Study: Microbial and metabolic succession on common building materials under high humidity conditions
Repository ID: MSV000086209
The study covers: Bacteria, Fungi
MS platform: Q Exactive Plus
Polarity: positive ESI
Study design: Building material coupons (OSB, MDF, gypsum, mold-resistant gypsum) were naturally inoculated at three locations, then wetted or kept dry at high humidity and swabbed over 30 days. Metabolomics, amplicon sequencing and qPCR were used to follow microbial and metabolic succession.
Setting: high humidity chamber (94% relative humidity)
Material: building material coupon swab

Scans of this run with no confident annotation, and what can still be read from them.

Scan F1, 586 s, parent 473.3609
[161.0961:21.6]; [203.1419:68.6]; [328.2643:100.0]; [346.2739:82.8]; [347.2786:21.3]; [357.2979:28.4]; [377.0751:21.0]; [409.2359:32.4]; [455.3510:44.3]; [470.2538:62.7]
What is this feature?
Ion formula C30H49O4+; adduct and structure open. Some main peaks are unassigned, so the spectrum may be mixed.

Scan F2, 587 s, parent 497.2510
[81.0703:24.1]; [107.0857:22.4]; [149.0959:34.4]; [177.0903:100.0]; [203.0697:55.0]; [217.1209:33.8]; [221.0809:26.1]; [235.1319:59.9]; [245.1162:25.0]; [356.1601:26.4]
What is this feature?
Tentative composition C29H37O7+. Estimated probability 0.78.
Assigned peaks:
- 356.1601 C21H24O5+•
- 245.1162 C15H17O3+
- 235.1319 C14H19O3+
- 221.0809 C12H13O4+
- 203.0697 C12H11O3+
- 177.0903 C11H13O2+
- 149.0959 C10H13O+
- 107.0857 C8H11+
- 81.0703 C6H9+

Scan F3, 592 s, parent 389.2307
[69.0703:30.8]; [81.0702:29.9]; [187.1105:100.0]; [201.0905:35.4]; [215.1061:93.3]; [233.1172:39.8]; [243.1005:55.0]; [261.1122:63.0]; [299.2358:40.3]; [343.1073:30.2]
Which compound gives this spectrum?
Ion formula C23H33O5+; adduct and structure open. Estimated probability 0.99.
Assigned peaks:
- 299.2358 C21H31O+ (C2H2O4 lost)
- 261.1122 C15H17O4+
- 243.1005 C15H15O3+
- 233.1172 C14H17O3+
- 215.1061 C14H15O2+
- 201.0905 C13H13O2+
- 81.0702 C6H9+
- 69.0703 C5H9+

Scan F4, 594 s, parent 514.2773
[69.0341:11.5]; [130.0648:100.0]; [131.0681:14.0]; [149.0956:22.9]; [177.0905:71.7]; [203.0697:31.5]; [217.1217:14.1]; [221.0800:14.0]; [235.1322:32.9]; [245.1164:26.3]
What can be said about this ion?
By mass alone: 130.0648 C9H8N+, 69.0341 C4H5O+. Often a marker: 130.0648 (indole methylene); isomers are possible.

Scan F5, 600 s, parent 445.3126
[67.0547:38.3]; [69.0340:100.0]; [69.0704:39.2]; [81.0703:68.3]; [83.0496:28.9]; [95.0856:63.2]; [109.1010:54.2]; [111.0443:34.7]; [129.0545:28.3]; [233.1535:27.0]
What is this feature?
Tentatively the lipid FA 18:2 ester of mannitol (C24H44O7, [M+H]+). Estimated probability 0.50.
Assigned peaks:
- 233.1535 C15H21O2+
- 129.0545 C6H9O3+
- 111.0443 C6H7O2+
- 109.1010 C8H13+
- 95.0856 C7H11+
- 83.0496 C5H7O+
- 81.0703 C6H9+
- 69.0704 C5H9+
- 69.0340 C4H5O+
- 67.0547 C5H7+

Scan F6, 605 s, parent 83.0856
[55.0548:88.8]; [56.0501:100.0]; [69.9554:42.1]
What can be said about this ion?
Ion formula C6H11+; adduct and structure open. Possibly formed in the source.

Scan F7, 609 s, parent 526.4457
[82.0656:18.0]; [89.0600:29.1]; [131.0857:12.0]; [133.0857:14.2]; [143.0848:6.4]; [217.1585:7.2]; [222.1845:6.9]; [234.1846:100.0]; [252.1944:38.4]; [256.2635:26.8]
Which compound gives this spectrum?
By mass alone: 143.0848 C11H11+, 133.0857 C6H13O3+, 131.0857 C10H11+, 89.0600 C4H9O2+, 82.0656 C5H8N+. Often a marker: 89.0600 (polyethylene glycol unit); isomers are possible.

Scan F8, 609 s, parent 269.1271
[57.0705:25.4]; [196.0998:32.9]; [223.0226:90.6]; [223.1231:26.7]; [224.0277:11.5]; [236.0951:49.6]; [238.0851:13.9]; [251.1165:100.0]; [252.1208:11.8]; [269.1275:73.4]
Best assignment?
C16H17N2O2+; most likely C16H16N2O2 as [M+H]+. No structure assigned. Estimated probability 0.75.
Assigned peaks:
- 269.1275 C16H17N2O2+ precursor
- 251.1165 C16H15N2O+ (H2O lost)
- 238.0851 C15H12NO2+ (CH5N lost)
- 236.0951 C15H12N2O+•
- 223.1231 C15H15N2+ (CH2O2 lost)
- 196.0998 C13H12N2+•
- 57.0705 C4H9+
Ranked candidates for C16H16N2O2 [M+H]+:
- Rugulovasine B, CNC1Cc2c[nH]c3cccc(c23)C12C=C(C)C(=O)O2: 21%
- CC1=CC2(O)c3cccc4[nH]cc(c34)CC2N(C)C1=O: 14%
- CN1C=C(C(=O)O)C2CC1Cc1c[nH]c3cccc2c13: 3%
- none of these: 62%
